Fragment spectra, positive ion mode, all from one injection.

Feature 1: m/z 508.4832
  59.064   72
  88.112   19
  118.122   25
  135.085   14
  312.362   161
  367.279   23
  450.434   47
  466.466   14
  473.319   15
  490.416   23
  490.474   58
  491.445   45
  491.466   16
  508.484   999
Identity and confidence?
Losses from the precursor: H2O to 490.474. Fragments with one fitting formula: 118.122 C6H16NO+, 88.112 C5H14N+. RT = 320 s

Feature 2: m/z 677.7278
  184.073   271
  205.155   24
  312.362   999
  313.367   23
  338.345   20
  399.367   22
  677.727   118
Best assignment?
Tentative formulas, best first: C45H93N2O+ 0.36. RT = 326 s

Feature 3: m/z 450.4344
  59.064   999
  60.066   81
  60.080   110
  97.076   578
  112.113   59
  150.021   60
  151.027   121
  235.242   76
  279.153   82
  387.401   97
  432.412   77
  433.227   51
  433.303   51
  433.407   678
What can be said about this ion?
Losses from the precursor: NH3 to 433.407. Fragments with one fitting formula: 112.113 C7H14N+, 97.076 C5H9N2+, 60.080 C3H10N+. RT = 333 s

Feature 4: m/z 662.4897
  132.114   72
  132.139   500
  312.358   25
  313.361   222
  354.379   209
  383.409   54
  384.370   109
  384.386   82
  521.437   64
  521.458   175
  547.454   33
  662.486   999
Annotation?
Fragments with one fitting formula: 132.139 C7H18NO+, 132.114 C5H14N3O+. RT = 344 s

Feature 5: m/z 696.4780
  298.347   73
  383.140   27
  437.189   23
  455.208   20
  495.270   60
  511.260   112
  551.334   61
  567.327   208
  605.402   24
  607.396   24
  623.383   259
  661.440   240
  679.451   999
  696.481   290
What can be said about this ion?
Losses from the precursor: NH3 to 679.451, H2O + NH3 to 661.440. RT = 351 s

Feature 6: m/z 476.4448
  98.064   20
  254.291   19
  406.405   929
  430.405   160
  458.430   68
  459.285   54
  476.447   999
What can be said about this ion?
Tentative formulas, best first: C31H58NO2+ 0.61. The first would be C31H57NO2 as [M+H]+. Under C31H58NO2+: peaks explained: 430.405 C29H52NO+, 406.405 C27H52NO+. Losses from the precursor: C2H6O to 430.405. RT = 358 s

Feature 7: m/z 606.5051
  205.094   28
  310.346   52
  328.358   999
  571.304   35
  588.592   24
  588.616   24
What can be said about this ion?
Tentative formulas, best first: C37H68NO5+ 0.23. RT = 359 s

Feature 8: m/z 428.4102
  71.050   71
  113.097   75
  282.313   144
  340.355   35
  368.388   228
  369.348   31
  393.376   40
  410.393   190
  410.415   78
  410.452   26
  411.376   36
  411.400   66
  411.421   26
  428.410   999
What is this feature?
Ion formula probably C26H54NO3+. RT = 360 s

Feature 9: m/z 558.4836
  149.062   48
  285.245   114 [C17H33O3+]
  313.273   142 [C19H37O3+]
  338.375   44
  340.397   18 [C23H50N+]
  394.407   159 [C26H52NO+ loss of C8H13NaO2]
  397.330   24
  498.427   78 [C31H57NNaO2+ loss of C3H8O]
  512.449   128
  523.473   386
  540.477   346 [C34H63NNaO2+ loss of H2O]
  540.524   18
  541.488   31
  558.488   999 [precursor]
Which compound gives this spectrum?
Tentatively the lipid Cer 34:2;O2 (C34H65NO3, [M+Na]+). Another ion of the same compound would help confirm this. RT = 386 s

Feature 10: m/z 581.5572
  282.280   262 [C18H36NO+]
  283.266   19
  283.287   6
  297.296   9
  310.316   9
  325.321   148 [C20H41N2O+]
  326.307   37 [C20H40NO2+]
  343.332   129 [C20H43N2O2+]
  518.450   7
  563.547   208 [C36H71N2O2+ loss of H2O]
  564.483   15
  564.553   8
  579.702   20
  581.558   999 [precursor]
Best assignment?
Tentatively CCCCCCCCCCCCCCCC(=O)NCCN(CCO)C(=O)CCCCCCCCCCCCCCC or a related isomer (C36H72N2O3, [M+H]+). RT = 412 s.
Candidates for C36H72N2O3 [M+H]+, with the chance of each: CCCCCCCCCCCCCCCC(=O)NCCN(CCO)C(=O)CCCCCCCCCCCCCCC, p=56% | something else, p=44%

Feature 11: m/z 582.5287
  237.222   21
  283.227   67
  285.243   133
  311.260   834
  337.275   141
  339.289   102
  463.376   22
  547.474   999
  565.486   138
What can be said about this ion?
Tentative formulas, best first: C39H68NO2+ 0.13. RT = 419 s

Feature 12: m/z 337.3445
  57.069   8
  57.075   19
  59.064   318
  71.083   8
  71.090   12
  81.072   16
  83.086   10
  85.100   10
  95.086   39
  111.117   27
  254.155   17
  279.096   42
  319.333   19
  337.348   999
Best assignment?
Fragments with one fitting formula: 111.117 C8H15+, 95.086 C7H11+. RT = 442 s

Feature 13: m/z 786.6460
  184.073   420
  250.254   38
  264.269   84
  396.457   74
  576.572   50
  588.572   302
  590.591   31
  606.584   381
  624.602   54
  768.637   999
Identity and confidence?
Losses from the precursor: H2O to 768.637, C6H12O6 to 606.584. RT = 450 s

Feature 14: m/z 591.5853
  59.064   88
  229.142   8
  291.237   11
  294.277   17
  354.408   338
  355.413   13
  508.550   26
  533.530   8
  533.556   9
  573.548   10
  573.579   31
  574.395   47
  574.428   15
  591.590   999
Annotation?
Tentative formulas, best first: C38H75N2O2+ 0.17. RT = 504 s

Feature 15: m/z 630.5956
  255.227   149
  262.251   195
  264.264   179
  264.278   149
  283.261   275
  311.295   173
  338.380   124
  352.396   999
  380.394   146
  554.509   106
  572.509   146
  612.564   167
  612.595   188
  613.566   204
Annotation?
Tentative formulas, best first: C40H76N3O2+ 0.41. RT = 522 s

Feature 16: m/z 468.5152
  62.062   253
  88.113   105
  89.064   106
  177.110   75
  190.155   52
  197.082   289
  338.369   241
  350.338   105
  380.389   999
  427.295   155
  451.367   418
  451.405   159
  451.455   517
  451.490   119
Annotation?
Losses from the precursor: NH3 to 451.490. Fragments with one fitting formula: 88.113 C5H14N+. RT = 567 s

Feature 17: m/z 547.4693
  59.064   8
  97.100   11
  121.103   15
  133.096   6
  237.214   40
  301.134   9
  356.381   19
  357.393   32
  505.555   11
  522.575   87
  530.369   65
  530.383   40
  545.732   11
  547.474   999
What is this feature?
Fragments with one fitting formula: 133.096 C5H13N2O2+, 97.100 C7H13+. RT = 595 s

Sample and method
Sample origin: Mus musculus
Strain: C57BL/6
Treatment: control diet
Material: dorsal root ganglia
Time: 24 weeks of age
Study: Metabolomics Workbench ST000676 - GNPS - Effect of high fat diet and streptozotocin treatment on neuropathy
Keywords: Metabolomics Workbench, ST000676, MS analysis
